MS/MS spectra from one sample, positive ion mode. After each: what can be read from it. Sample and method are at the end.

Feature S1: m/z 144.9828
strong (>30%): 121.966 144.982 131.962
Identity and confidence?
Reads as inorganic or metal-containing ion. Retention time: 400 s.

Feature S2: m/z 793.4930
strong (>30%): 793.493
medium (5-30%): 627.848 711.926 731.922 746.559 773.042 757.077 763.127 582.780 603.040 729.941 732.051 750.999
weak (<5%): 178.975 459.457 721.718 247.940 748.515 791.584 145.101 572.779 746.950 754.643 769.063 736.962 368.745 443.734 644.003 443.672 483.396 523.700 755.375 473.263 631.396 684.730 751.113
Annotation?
Composition C38H74NaO15+; not identified further. This ion alone may not settle the call. Retention time: 400 s.

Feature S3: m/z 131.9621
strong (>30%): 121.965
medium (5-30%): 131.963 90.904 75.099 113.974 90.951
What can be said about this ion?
Reads as inorganic or metal-containing ion. Retention time: 401 s.

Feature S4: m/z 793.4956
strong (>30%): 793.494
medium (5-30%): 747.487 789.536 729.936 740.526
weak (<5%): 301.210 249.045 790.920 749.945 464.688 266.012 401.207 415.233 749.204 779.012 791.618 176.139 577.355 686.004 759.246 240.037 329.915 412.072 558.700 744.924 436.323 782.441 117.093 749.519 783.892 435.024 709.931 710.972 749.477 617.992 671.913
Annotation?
Tentative composition C38H74NaO15+. This ion alone may not settle the call. Retention time: 402 s.

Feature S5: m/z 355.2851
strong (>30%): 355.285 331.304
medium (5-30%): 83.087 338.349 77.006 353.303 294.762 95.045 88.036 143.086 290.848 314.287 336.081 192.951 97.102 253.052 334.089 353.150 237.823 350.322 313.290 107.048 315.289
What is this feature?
Tentative composition C21H39O4+. This scan alone may not settle the call. Retention time: 402 s.

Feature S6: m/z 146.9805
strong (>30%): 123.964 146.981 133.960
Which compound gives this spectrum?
Reads as inorganic or metal-containing ion. Retention time: 403 s.

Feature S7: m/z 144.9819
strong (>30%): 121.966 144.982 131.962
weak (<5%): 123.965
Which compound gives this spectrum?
Reads as inorganic or metal-containing ion. Retention time: 403 s.

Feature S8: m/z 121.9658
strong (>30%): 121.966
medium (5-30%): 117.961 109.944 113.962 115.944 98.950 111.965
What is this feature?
Reads as inorganic or metal-containing ion. This scan alone may not settle the call. Retention time: 403 s.

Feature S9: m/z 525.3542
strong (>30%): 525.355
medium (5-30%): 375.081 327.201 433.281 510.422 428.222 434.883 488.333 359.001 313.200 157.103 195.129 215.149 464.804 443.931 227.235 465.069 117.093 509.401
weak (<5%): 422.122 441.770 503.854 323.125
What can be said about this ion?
Tentative composition C33H49O5+. This scan alone may not settle the call. Retention time: 407 s.

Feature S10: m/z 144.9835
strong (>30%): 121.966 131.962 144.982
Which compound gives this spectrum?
Tentative composition C5H2N2NaS+. This spectrum alone may not be enough to confirm it. Much of the strong signal is not assigned to this ion. Retention time: 412 s.

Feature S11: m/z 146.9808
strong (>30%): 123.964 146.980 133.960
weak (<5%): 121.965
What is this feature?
Reads as inorganic or metal-containing ion. Retention time: 419 s.

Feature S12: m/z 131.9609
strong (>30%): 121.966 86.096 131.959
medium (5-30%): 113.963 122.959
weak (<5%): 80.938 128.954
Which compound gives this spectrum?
Reads as inorganic or metal-containing ion. Retention time: 419 s.

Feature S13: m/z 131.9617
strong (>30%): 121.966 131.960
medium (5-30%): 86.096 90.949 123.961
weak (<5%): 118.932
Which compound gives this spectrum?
Reads as inorganic or metal-containing ion. This scan alone may not settle the call. Retention time: 421 s.

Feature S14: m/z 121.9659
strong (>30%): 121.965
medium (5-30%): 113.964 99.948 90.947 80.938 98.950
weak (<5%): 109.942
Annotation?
Reads as inorganic or metal-containing ion. Retention time: 421 s.

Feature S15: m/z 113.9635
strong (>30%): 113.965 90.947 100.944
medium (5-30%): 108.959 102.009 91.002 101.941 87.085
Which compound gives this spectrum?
Reads as inorganic or metal-containing ion. Retention time: 421 s.

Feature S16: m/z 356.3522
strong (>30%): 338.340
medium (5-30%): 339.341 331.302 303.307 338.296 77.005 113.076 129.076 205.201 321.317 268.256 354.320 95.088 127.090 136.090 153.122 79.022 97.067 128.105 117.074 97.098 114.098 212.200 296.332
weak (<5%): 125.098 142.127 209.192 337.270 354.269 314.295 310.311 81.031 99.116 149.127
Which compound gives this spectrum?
Ion C22H46NO2+, likely [M+H]+ of C22H45NO2; structure open. Retention time: 426 s.
Annotated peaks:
  338.340: C22H44NO+ (H2O lost)
  310.311: C20H40NO+ (C2H6O lost)
  296.332: C20H42N+ (C2H4O2 lost)
  212.200: C13H26NO+
  99.116: C7H15+

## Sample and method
Acquired on: maXis
Study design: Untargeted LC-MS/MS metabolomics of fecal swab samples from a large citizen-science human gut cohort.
Sample metadata: run type: blank
Title: AmericanGut3K dataset
